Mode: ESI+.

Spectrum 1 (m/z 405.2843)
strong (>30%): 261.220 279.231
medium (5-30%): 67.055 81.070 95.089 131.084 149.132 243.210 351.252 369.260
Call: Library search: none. No formula scored well. Neutral losses: 3 H2O to 351.252. Small ions: 81.070 C6H9+, 67.055 C5H7+. Observed at 24.0 min.

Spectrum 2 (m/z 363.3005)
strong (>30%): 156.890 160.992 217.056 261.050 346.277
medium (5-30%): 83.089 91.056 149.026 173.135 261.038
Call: Fragment formulas: 346.277 C22H36NO2+, 91.056 C7H7+. Tentative composition C22H39N2O2+. Observed at 24.0 min.

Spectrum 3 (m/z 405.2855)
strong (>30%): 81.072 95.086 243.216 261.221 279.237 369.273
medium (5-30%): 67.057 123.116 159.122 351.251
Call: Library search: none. No formula scored well. Small ions: 95.086 C7H11+. Observed at 23.9 min.

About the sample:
Source given for the study: vinegar
Acquired on: Agilent 5977B,  TripleTOF5600
Material: commercial vinegar
Project: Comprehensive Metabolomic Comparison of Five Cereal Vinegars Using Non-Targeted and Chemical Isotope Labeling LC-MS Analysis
